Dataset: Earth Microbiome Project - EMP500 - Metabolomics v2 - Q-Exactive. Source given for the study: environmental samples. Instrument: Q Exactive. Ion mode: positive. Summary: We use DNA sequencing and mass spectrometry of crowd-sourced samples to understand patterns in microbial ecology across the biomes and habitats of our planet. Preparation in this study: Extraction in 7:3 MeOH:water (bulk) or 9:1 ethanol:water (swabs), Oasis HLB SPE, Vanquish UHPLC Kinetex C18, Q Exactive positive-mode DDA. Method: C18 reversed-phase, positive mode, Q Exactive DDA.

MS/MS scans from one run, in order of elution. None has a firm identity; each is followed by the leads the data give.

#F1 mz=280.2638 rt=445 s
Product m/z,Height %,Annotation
55.0548,22,C4H7+
57.0704,21,C4H9+
67.0545,26,C5H7+
69.0701,43,C5H9+
81.0700,60,C6H9+ (loss of C12H25NO)
83.0857,55,C6H11+ (loss of C12H23NO)
93.0702,10,C7H9+ (loss of C11H25NO)
95.0856,65,C7H11+ (loss of C11H23NO)
97.0650,10,C6H9O+ (loss of C12H25N)
97.1011,24,C7H13+ (loss of C11H21NO)
100.0758,13,C5H10NO+ (loss of C13H24)
105.0699,11,C8H9+ (loss of C10H25NO)
107.0854,16,C8H11+ (loss of C10H23NO)
109.1011,43,C8H13+ (loss of C10H21NO)
114.0915,17,C6H12NO+ (loss of C12H22)
123.1168,22,C9H15+ (loss of C9H19NO)
133.1011,13,C10H13+ (loss of C8H21NO)
135.1170,15,C10H15+ (loss of C8H19NO)
147.1167,16,C11H15+ (loss of C7H19NO)
149.1324,17,C11H17+ (loss of C7H17NO)
151.1484,12,C11H19+ (loss of C7H15NO)
161.1323,11,
163.1481,12,C12H19+ (loss of C6H15NO)
165.1633,12,C12H21+ (loss of C6H13NO)
175.1476,11,
245.2263,59,C18H29+ (loss of H2O + NH3)
263.2367,81,C18H31O+ (loss of NH3)
280.2632,100,precursor
Annotation: A weak lead: FA 18:2 amide, C18H33NO, [M+H]+.

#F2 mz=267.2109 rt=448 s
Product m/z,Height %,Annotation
57.0704,5,C4H9+
67.0258,3,
67.0479,2,
69.0703,3,C5H9+ (loss of C15H18)
81.0700,4,C6H9+ (loss of C14H18)
133.1011,3,C10H13+ (loss of C10H14)
155.0857,5,C12H11+ (loss of C8H16)
169.1011,4,C13H13+ (loss of C7H14)
183.1169,10,C14H15+ (loss of C6H12)
197.1327,7,C15H17+ (loss of C5H10)
239.1803,4,C18H23+ (loss of C2H4)
267.2107,100,precursor
Annotation: Likely the lipid FA 20:5 (C20H30O2, [M+H-2H2O]+).

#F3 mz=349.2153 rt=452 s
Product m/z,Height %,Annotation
109.1007,8,C8H13+
135.1164,7,C10H15+
223.2534,6,
331.2046,10,C24H27O+ (loss of H2O)
349.2159,100,precursor
Annotation: Tentative composition C24H29O2+.
Chance of each structure for C24H30O3 [M+H-H2O]+: Drospirenone, CC12CCC(=O)C=C1C1CC1C1C2CCC2(C)C1C1CC1C21CCC(=O)O1 (14%) | none of these (86%)

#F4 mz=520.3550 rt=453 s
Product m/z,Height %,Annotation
251.0464,65,C12H12O4P+
292.1313,25,
307.1104,94,C16H20O4P+
338.2544,27,
363.1711,100,C20H28O4P+ (loss of C10H23N)
419.2346,60,C24H36O4P+ (loss of C6H15N)
430.8569,28,
Annotation: Tentatively bis(2,4-ditert-butylphenyl) ethyl phosphate, CCOP(=O)(Oc1ccc(C(C)(C)C)cc1C(C)(C)C)Oc1ccc(C(C)(C)C)cc1C(C)(C)C (C30H47O4P, [M+NH4]+).
Chance of each structure for C30H47O4P [M+NH4]+: bis(2,4-ditert-butylphenyl) ethyl phosphate, CCOP(=O)(Oc1ccc(C(C)(C)C)cc1C(C)(C)C)Oc1ccc(C(C)(C)C)cc1C(C)(C)C (62%) | none of these (38%)

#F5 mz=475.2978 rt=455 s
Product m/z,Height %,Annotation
57.0704,16,C4H9+
251.0470,75,C12H12O4P+
307.1095,67,C16H20O4P+ (loss of C12H24)
363.1722,100,C20H28O4P+ (loss of C8H16)
419.2346,14,C24H36O4P+ (loss of C4H8)
Annotation: Tentatively bis(2,4-ditert-butylphenyl) hydrogen phosphate, CC(C)(C)c1ccc(OP(=O)(O)Oc2ccc(C(C)(C)C)cc2C(C)(C)C)c(C(C)(C)C)c1 (C28H43O4P, [M+H]+).
Chance of each structure for C28H43O4P [M+H]+: bis(2,4-ditert-butylphenyl) hydrogen phosphate, CC(C)(C)c1ccc(OP(=O)(O)Oc2ccc(C(C)(C)C)cc2C(C)(C)C)c(C(C)(C)C)c1 (59%) | none of these (41%)

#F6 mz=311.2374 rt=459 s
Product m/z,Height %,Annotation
55.0547,9,C4H7+
57.0702,10,C4H9+
69.0704,33,C5H9+
71.0020,8,
71.0858,14,C5H11+
83.0857,20,C6H11+
86.1015,9,
95.0855,35,C7H11+
97.1014,13,C7H13+
107.0856,17,C8H11+
109.1011,68,C8H13+
111.1166,20,C8H15+
123.1166,27,C9H15+ (loss of C13H16O)
127.1119,12,C8H15O+ (loss of C14H16)
133.1015,15,C10H13+ (loss of C12H18O)
135.1168,10,C10H15+ (loss of C12H16O)
137.1331,14,C10H17+ (loss of C12H14O)
149.1327,15,C11H17+ (loss of C11H14O)
151.1486,15,C11H19+ (loss of C11H12O)
159.1170,22,C12H15+ (loss of C10H16O)
173.1341,11,
201.1284,15,
241.1580,25,C17H21O+ (loss of C5H10)
255.1364,16,
255.1740,18,C18H23O+ (loss of C4H8)
269.1893,21,C19H25O+ (loss of C3H6)
311.2352,100,precursor
Annotation: Tentative composition C22H31O+.
Chance of each structure for C22H30O [M+H]+: CC(C=CC1=C(C=CC2=C(C)CCCC2(C)C)CCC1)=CC=O (14%) | CC(C=CC1=C(C)CCCC1(C)C)=CC=C1CCC(C=O)=C1C (8%) | CC(=CC=O)C=C1C=C(C=CC2=C(C)CCCC2(C)C)CCC1 (8%) | CC(C=CC1=C(C)CCCC1(C)C)=CC=CC1=C(C=O)CCC1 (4%) | none of these (66%)

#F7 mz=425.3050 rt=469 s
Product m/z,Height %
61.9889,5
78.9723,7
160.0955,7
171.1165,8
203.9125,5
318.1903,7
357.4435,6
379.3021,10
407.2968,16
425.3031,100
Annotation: Composition C28H41O3+; not identified further. A better scan would help confirm this.

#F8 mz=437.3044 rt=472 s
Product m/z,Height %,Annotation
93.0696,6,C7H9+
95.0855,9,C7H11+
107.0425,5,
109.1009,6,C8H13+
121.1016,6,C9H13+
177.1641,9,C13H21+
391.2997,10,C28H39O+ (loss of CH2O2)
419.2920,11,
434.0811,6,
437.3041,100,precursor
Annotation: Tentative composition C29H41O3+.

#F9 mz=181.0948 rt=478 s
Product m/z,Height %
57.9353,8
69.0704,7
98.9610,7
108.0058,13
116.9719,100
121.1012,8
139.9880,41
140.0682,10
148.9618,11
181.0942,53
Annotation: Tentative composition C7H14N2NaO2+. Some main peaks are unassigned, so the spectrum may be mixed.

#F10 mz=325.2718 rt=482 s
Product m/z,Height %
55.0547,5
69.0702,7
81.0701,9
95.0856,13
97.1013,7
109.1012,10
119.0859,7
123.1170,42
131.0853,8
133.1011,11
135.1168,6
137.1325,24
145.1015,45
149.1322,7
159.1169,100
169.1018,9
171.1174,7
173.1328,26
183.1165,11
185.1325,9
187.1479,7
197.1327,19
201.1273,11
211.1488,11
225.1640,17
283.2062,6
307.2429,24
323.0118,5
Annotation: Fragments with one fitting formula: 149.1322 C11H17+, 137.1325 C10H17+, 135.1168 C10H15+, 123.1170 C9H15+, 119.0859 C9H11+, 109.1012 C8H13+, 97.1013 C7H13+, 95.0856 C7H11+, 81.0701 C6H9+, 69.0702 C5H9+, 55.0547 C4H7+.

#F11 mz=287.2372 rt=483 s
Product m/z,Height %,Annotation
57.0703,4,C4H9+
68.0828,4,
69.0703,4,C5H9+
95.0855,6,C7H11+ (loss of C13H20O)
107.0494,21,C7H7O+ (loss of C13H24)
125.1329,6,C9H17+ (loss of C11H14O)
149.0963,48,C10H13O+ (loss of C10H18)
163.1117,12,C11H15O+ (loss of C9H16)
189.1276,5,C13H17O+ (loss of C7H14)
203.1427,7,C14H19O+ (loss of C6H12)
245.1900,30,C17H25O+ (loss of C3H6)
287.2365,100,precursor
Annotation: [M+H]+ of C20H30O, probably 14-Isopropylpodocarpa-8,11,13-trien-13-ol, CC(C)c1c(O)ccc2c1CCC1C(C)(C)CCCC21C. Likely class: Prenol lipids.
Chance of each structure for C20H30O [M+H]+: 14-Isopropylpodocarpa-8,11,13-trien-13-ol, CC(C)c1c(O)ccc2c1CCC1C(C)(C)CCCC21C (78%) | Ferruginol, CC(C)c1cc2c(cc1O)C1(C)CCCC(C)(C)C1CC2 (7%) | none of these (15%)

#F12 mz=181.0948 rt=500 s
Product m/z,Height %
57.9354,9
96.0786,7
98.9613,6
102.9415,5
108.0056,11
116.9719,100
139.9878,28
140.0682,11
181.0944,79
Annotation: Tentative composition C7H14N2NaO2+. Some main peaks are unassigned, so the spectrum may be mixed.

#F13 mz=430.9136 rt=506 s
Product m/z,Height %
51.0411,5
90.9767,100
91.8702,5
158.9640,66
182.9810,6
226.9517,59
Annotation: Probably not a sample metabolite as such: salt cluster ion, C6H6O12Na7+.

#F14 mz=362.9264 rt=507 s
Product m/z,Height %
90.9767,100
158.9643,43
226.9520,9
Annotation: Probably not a sample metabolite as such: salt cluster ion, C5H5O10Na6+.

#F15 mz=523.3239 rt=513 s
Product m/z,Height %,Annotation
76.0553,6,
181.0470,9,C7H10NaO4+
276.9473,7,
339.9173,7,
365.2656,24,C20H38NaO4+ (loss of C7H10O4)
381.3001,16,C23H41O4+ (loss of C4H7NaO4)
403.2832,14,
463.3033,69,C25H44NaO6+ (loss of C2H4O2)
523.3248,100,precursor
Annotation: C27H48NaO8+; most likely C27H48O8 as [M+Na]+. No structure assigned.
Chance of each structure for C27H48O8 [M+Na]+: 2,3-diacetyloxypropyl 12-acetyloxyoctadecanoate, CCCCCCC(CCCCCCCCCCC(=O)OCC(COC(C)=O)OC(C)=O)OC(C)=O (30%) | 1,3-diacetyloxypropan-2-yl 12-acetyloxyoctadecanoate, CCCCCCC(CCCCCCCCCCC(=O)OC(COC(C)=O)COC(C)=O)OC(C)=O (13%) | CCCCCCCC(CCCCCCCCCC(=O)OCC(COC(C)=O)OC(C)=O)OC(C)=O (10%) | 2,3-diacetyloxypropyl 10-acetyloxyoctadecanoate, CCCCCCCCC(CCCCCCCCC(=O)OCC(COC(C)=O)OC(C)=O)OC(C)=O (5%) | 2,3-diacetyloxypropyl 3-acetyloxyoctadecanoate, CCCCCCCCCCCCCCCC(CC(=O)OCC(COC(C)=O)OC(C)=O)OC(C)=O (4%) | none of these (38%)

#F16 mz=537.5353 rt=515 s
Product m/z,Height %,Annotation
66.9170,2,
74.0500,2,
281.2951,24,C18H37N2+
282.2792,100,C18H36NO+
292.9377,2,
295.7512,3,
299.3058,21,C18H39N2O+
330.7000,2,
501.9229,3,
Annotation: [M+H]+ of C34H68N2O2; probably N-[2-(hexadecanoylamino)ethyl]hexadecanamide, CCCCCCCCCCCCCCCC(=O)NCCNC(=O)CCCCCCCCCCCCCCC or a near isomer. Likely class: Fatty Acyls.
Chance of each structure for C34H68N2O2 [M+H]+: N-[2-(hexadecanoylamino)ethyl]hexadecanamide, CCCCCCCCCCCCCCCC(=O)NCCNC(=O)CCCCCCCCCCCCCCC (72%) | 2-hexyl-N-[2-(2-hexyldecanoylamino)ethyl]decanamide, CCCCCCCCC(CCCCCC)C(=O)NCCNC(=O)C(CCCCCC)CCCCCCCC (4%) | none of these (24%)

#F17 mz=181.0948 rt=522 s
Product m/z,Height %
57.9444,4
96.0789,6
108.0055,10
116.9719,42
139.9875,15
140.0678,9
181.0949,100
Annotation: Tentative composition C7H14N2NaO2+.

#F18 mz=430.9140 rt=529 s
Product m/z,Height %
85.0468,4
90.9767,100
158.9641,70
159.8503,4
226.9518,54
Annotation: Probably not a sample metabolite as such: salt cluster ion, C6H6O12Na7+.

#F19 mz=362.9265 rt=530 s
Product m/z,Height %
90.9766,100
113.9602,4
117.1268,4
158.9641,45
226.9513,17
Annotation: Reads as inorganic or metal-containing ion.
